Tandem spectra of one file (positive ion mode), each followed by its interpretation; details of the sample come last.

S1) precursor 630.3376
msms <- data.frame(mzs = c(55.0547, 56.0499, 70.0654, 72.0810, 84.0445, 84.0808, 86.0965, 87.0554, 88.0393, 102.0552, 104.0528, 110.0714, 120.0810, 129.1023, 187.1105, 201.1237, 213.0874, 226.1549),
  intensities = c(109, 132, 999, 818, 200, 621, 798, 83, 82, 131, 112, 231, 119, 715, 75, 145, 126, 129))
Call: By mass alone: 120.0810 C8H10N+, 102.0552 C4H8NO2+, 88.0393 C3H6NO2+, 87.0554 C3H7N2O+, 86.0965 C5H12N+, 84.0808 C5H10N+, 84.0445 C4H6NO+, 72.0810 C4H10N+, 70.0654 C4H8N+, 56.0499 C3H6N+, 55.0547 C4H7+. Possible markers: 86.0965 (leucine or isoleucine immonium), 84.0808 (lysine or pipecolate immonium), 84.0445 (glutamate or glutamine fragment). Formula: undetermined. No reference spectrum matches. Elutes at 2.9 min.

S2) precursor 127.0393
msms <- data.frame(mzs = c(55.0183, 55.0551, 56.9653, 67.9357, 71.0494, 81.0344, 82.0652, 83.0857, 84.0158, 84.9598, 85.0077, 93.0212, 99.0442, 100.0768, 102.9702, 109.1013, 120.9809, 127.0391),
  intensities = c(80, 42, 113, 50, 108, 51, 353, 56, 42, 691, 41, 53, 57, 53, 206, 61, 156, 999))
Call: Composition C6H7O3+; not identified further. This ion alone may not settle the call. Some main peaks are unassigned, so the spectrum may be mixed. Elutes at 3.0 min.

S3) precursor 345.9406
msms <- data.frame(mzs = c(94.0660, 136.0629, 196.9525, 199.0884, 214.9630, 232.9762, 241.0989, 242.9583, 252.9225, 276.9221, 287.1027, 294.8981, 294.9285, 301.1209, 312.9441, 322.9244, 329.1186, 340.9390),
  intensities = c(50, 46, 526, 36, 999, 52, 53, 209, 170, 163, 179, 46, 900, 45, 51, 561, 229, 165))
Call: Reads as inorganic or metal-containing ion. Elutes at 3.1 min.

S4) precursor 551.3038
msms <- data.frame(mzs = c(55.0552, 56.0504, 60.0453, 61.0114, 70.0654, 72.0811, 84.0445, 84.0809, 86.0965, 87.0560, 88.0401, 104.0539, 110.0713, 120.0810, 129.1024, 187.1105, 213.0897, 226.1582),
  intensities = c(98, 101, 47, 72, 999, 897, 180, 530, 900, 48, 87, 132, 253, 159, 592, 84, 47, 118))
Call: By mass alone: 120.0810 C8H10N+, 88.0401 C3H6NO2+, 86.0965 C5H12N+, 84.0809 C5H10N+, 84.0445 C4H6NO+, 72.0811 C4H10N+, 70.0654 C4H8N+, 56.0504 C3H6N+, 55.0552 C4H7+. Possible markers: 120.0810 (phenylalanine immonium), 86.0965 (leucine or isoleucine immonium), 84.0809 (lysine or pipecolate immonium). Formula: undetermined. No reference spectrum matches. Elutes at 3.1 min.

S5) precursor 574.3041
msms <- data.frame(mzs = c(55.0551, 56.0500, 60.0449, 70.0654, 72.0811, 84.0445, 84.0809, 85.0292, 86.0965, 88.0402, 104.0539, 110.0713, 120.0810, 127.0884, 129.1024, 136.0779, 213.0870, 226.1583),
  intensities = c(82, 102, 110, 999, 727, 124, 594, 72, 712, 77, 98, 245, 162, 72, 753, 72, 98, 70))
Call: By mass alone: 120.0810 C8H10N+, 88.0402 C3H6NO2+, 86.0965 C5H12N+, 85.0292 C4H5O2+, 84.0809 C5H10N+, 84.0445 C4H6NO+, 72.0811 C4H10N+, 70.0654 C4H8N+, 60.0449 C2H6NO+, 56.0500 C3H6N+, 55.0551 C4H7+. Possible markers: 120.0810 (phenylalanine immonium), 86.0965 (leucine or isoleucine immonium), 84.0809 (lysine or pipecolate immonium). Formula: undetermined. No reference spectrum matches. Elutes at 3.1 min.

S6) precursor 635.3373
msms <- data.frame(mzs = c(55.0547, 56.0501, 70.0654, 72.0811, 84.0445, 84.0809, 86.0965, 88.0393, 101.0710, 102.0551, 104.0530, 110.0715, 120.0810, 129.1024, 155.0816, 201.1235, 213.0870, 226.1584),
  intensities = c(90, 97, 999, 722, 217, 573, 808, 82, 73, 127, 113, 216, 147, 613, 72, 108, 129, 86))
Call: By mass alone: 120.0810 C8H10N+, 102.0551 C4H8NO2+, 101.0710 C4H9N2O+, 88.0393 C3H6NO2+, 86.0965 C5H12N+, 84.0809 C5H10N+, 84.0445 C4H6NO+, 72.0811 C4H10N+, 70.0654 C4H8N+, 56.0501 C3H6N+, 55.0547 C4H7+. Possible markers: 86.0965 (leucine or isoleucine immonium), 84.0809 (lysine or pipecolate immonium), 84.0445 (glutamate or glutamine fragment). Formula: undetermined. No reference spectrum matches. Elutes at 3.1 min.

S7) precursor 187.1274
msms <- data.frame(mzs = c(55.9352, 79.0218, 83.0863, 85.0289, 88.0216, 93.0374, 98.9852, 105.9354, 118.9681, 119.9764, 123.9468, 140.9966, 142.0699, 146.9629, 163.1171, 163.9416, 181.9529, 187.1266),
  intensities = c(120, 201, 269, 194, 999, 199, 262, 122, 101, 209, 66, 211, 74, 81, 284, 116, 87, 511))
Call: Ion formula probably C9H19N2S+. The call may need more than this one scan. Elutes at 3.1 min.

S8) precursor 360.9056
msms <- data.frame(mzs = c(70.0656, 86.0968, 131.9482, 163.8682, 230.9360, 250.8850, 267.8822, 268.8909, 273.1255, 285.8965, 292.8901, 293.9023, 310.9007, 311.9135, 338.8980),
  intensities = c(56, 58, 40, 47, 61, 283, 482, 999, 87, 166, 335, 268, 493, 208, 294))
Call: Reads as inorganic or metal-containing ion. Elutes at 3.1 min.

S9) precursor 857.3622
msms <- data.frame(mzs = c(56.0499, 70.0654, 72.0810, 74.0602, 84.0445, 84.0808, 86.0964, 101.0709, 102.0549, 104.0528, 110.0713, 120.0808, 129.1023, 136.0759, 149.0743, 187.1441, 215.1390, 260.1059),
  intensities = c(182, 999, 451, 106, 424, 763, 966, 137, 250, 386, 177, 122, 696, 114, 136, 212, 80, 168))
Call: By mass alone: 120.0808 C8H10N+, 102.0549 C4H8NO2+, 101.0709 C4H9N2O+, 86.0964 C5H12N+, 84.0808 C5H10N+, 84.0445 C4H6NO+, 74.0602 C3H8NO+, 72.0810 C4H10N+, 70.0654 C4H8N+, 56.0499 C3H6N+. Possible markers: 86.0964 (leucine or isoleucine immonium), 84.0808 (lysine or pipecolate immonium), 84.0445 (glutamate or glutamine fragment). Formula: undetermined. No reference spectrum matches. Elutes at 3.2 min.

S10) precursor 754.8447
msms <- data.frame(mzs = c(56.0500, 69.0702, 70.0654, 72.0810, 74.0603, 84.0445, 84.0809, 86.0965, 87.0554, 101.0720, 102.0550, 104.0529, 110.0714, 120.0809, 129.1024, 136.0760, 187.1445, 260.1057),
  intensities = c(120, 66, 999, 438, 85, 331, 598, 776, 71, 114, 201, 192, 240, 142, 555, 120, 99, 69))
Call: By mass alone: 120.0809 C8H10N+, 102.0550 C4H8NO2+, 101.0720 C4H9N2O+, 87.0554 C3H7N2O+, 86.0965 C5H12N+, 84.0809 C5H10N+, 84.0445 C4H6NO+, 74.0603 C3H8NO+, 72.0810 C4H10N+, 70.0654 C4H8N+, 69.0702 C5H9+, 56.0500 C3H6N+. Possible markers: 86.0965 (leucine or isoleucine immonium), 84.0809 (lysine or pipecolate immonium), 84.0445 (glutamate or glutamine fragment). Formula: undetermined. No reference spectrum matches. Elutes at 3.3 min.

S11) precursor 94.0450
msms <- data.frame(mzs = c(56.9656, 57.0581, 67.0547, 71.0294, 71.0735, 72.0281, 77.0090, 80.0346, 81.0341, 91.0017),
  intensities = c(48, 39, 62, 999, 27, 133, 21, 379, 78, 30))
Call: Formula: undetermined. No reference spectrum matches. Elutes at 3.3 min.

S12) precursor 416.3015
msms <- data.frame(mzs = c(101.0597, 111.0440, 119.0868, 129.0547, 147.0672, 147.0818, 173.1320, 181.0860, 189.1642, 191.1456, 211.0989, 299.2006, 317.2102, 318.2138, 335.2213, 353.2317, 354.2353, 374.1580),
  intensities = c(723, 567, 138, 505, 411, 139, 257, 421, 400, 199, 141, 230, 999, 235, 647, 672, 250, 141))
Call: Ion formula probably C22H42NO6+. Elutes at 3.5 min.
Peaks:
  m/z 353.2317 C20H33O5+
  m/z 335.2213 C20H31O4+
  m/z 317.2102 C20H29O3+
  m/z 299.2006 C20H27O2+
  m/z 189.1642 C14H21+
  m/z 181.0860 C10H13O3+
  m/z 173.1320 C13H17+
  m/z 147.0818 C10H11O+
  m/z 129.0547 C6H9O3+
  m/z 119.0868 C9H11+
  m/z 111.0440 C6H7O2+
  m/z 101.0597 C5H9O2+

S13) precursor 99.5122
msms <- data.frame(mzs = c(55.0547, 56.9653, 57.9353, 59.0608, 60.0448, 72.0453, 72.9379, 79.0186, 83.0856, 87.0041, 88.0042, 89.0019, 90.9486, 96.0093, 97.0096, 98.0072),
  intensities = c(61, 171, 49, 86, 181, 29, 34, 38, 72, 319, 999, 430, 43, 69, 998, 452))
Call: Formula: undetermined. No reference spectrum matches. Elutes at 3.7 min.

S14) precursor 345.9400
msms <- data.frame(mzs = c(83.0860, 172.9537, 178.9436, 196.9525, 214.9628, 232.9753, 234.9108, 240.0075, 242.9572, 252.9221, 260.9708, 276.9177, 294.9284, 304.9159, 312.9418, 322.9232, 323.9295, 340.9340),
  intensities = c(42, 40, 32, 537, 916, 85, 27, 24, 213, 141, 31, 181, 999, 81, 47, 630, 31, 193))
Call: Reads as inorganic or metal-containing ion. Elutes at 3.9 min.

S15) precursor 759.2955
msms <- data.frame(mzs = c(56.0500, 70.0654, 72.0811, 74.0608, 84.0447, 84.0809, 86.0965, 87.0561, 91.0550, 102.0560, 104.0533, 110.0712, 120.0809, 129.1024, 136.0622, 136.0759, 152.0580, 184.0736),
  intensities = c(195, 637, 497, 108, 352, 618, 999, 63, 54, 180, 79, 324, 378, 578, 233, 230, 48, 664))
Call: By mass alone: 120.0809 C8H10N+, 102.0560 C4H8NO2+, 91.0550 C7H7+, 87.0561 C3H7N2O+, 86.0965 C5H12N+, 84.0809 C5H10N+, 84.0447 C4H6NO+, 74.0608 C3H8NO+, 72.0811 C4H10N+, 70.0654 C4H8N+, 56.0500 C3H6N+. Possible markers: 120.0809 (phenylalanine immonium), 84.0809 (lysine or pipecolate immonium), 84.0447 (glutamate or glutamine fragment). Formula: undetermined. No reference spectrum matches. Elutes at 3.9 min.

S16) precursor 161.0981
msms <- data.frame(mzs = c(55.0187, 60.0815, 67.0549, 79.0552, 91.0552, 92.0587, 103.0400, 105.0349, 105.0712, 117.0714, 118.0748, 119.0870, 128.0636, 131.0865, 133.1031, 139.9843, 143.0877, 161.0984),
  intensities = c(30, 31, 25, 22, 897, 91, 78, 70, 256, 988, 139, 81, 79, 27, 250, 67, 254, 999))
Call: Mass differences fit H2O to 143.0877, CO to 133.1031. By mass alone: 91.0552 C7H7+. Possible markers: 91.0552 (benzyl or tropylium). Formula: undetermined. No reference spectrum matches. Elutes at 4.5 min.

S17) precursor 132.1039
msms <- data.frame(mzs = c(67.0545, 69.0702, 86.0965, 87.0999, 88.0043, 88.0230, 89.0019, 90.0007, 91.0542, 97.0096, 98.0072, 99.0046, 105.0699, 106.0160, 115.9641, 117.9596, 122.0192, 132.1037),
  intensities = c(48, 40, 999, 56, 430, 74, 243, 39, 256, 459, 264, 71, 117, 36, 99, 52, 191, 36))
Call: By mass alone: 86.0965 C5H12N+. Possible markers: 86.0965 (leucine or isoleucine immonium). Formula: undetermined. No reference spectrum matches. Elutes at 4.6 min.

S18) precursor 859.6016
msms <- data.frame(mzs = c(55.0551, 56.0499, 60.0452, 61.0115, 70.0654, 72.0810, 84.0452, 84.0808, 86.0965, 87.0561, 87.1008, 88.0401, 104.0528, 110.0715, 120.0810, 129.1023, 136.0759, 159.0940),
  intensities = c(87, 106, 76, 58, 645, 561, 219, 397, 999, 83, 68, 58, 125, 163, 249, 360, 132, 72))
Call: By mass alone: 120.0810 C8H10N+, 88.0401 C3H6NO2+, 87.0561 C3H7N2O+, 86.0965 C5H12N+, 84.0808 C5H10N+, 84.0452 C4H6NO+, 72.0810 C4H10N+, 70.0654 C4H8N+, 60.0452 C2H6NO+, 56.0499 C3H6N+, 55.0551 C4H7+. Possible markers: 120.0810 (phenylalanine immonium), 86.0965 (leucine or isoleucine immonium), 84.0808 (lysine or pipecolate immonium). Formula: undetermined. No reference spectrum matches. Elutes at 4.7 min.

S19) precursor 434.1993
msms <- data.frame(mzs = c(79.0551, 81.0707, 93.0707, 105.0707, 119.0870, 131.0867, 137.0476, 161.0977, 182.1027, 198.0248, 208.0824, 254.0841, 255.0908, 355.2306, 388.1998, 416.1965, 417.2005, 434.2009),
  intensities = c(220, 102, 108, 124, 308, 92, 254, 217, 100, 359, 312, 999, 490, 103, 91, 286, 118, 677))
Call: By mass alone: 131.0867 C10H11+, 105.0707 C8H9+, 93.0707 C7H9+, 81.0707 C6H9+, 79.0551 C6H7+. Formula: undetermined. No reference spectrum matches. Elutes at 4.8 min.

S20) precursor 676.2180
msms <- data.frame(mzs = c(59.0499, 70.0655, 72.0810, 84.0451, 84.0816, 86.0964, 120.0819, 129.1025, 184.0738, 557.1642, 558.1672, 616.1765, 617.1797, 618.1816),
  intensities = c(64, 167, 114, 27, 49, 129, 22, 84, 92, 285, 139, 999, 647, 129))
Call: By mass alone: 86.0964 C5H12N+, 72.0810 C4H10N+, 70.0655 C4H8N+, 59.0499 C3H7O+. Possible markers: 70.0655 (proline immonium). Formula: undetermined. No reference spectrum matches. Elutes at 4.9 min.

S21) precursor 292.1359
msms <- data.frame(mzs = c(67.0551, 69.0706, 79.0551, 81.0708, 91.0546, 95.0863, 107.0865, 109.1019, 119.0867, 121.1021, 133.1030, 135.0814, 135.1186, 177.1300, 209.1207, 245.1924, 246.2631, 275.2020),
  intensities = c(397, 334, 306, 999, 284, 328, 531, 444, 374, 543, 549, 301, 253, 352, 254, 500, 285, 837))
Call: By mass alone: 135.0814 C9H11O+, 121.1021 C9H13+, 119.0867 C9H11+, 109.1019 C8H13+, 107.0865 C8H11+, 95.0863 C7H11+, 91.0546 C7H7+, 81.0708 C6H9+, 79.0551 C6H7+, 69.0706 C5H9+, 67.0551 C5H7+. Possible markers: 91.0546 (benzyl or tropylium). Formula: undetermined. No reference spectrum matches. Elutes at 4.9 min.

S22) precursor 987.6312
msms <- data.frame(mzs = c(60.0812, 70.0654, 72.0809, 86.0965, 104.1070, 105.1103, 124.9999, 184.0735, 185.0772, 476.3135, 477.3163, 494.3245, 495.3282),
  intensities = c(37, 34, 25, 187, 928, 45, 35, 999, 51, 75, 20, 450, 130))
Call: Ion formula probably C48H97N2O14P2+. Likely class: Glycerophospholipids. Elutes at 5.0 min.
Peaks:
  m/z 184.0735 C5H15NO4P+
  m/z 104.1070 C5H14NO+
  m/z 86.0965 C5H12N+

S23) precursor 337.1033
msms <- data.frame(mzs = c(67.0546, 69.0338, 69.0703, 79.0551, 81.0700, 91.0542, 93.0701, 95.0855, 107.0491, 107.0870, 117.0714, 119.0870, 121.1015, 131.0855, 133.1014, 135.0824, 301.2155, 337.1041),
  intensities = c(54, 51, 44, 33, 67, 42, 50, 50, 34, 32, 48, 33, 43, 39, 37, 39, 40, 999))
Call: By mass alone: 133.1014 C10H13+, 131.0855 C10H11+, 121.1015 C9H13+, 95.0855 C7H11+, 93.0701 C7H9+, 91.0542 C7H7+, 81.0700 C6H9+, 79.0551 C6H7+, 69.0703 C5H9+, 67.0546 C5H7+. Possible markers: 91.0542 (benzyl or tropylium). Formula: undetermined. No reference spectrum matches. Elutes at 5.1 min.

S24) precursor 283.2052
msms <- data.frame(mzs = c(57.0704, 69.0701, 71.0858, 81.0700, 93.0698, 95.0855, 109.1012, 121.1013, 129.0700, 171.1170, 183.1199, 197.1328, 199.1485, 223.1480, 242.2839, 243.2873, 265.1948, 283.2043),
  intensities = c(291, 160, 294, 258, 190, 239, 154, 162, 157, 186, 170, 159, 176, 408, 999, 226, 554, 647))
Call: Composition C20H27O+; not identified further. Elutes at 5.2 min.
Peaks:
  m/z 283.2043 C20H27O+ precursor
  m/z 265.1948 C20H25+
  m/z 223.1480 C17H19+
  m/z 199.1485 C15H19+
  m/z 197.1328 C15H17+
  m/z 171.1170 C13H15+
  m/z 129.0700 C10H9+
  m/z 121.1013 C9H13+
  m/z 109.1012 C8H13+
  m/z 95.0855 C7H11+
  m/z 93.0698 C7H9+
  m/z 81.0700 C6H9+
  m/z 71.0858 C5H11+
  m/z 69.0701 C5H9+
  m/z 57.0704 C4H9+
Chance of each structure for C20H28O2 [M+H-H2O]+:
  CC(C)c1ccc2c(c1)CC(O)C1C(C)(C=O)CCCC21C: 0.08
  C=C1C2CC(O)c3cc(C(C)C)ccc3C2(C)CCC1(C)O: 0.05
  something else: 0.87

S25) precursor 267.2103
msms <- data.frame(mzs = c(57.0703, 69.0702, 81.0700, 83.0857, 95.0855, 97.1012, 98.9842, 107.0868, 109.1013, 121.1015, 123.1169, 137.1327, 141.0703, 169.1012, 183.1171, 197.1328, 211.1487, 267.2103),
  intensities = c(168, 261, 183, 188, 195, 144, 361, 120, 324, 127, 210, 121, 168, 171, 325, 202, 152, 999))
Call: Ion formula probably C20H27+. Elutes at 5.4 min.
Peaks:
  m/z 267.2103 C20H27+ precursor
  m/z 211.1487 C16H19+
  m/z 197.1328 C15H17+
  m/z 183.1171 C14H15+
  m/z 169.1012 C13H13+
  m/z 141.0703 C11H9+
  m/z 137.1327 C10H17+
  m/z 123.1169 C9H15+
  m/z 121.1015 C9H13+
  m/z 109.1013 C8H13+
  m/z 107.0868 C8H11+
  m/z 97.1012 C7H13+
  m/z 95.0855 C7H11+
  m/z 83.0857 C6H11+
  m/z 81.0700 C6H9+
  m/z 69.0702 C5H9+
  m/z 57.0703 C4H9+

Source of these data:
Organism or sample type: Mus musculus
Mass spectrometer: Q-Exactive
Preparation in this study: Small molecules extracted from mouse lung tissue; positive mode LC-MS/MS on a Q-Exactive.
Time: 6 weeks
Treatment: air control
Latitude and longitude as deposited: 32.84 N, 117.26 W
Material: lung tissue
Medium: high-fat diet
Method: positive mode LC-MS/MS, Q-Exactive
Setting: On counter
Genotype: LDLR knockout
Project: Mouse Lung Tissue Extract
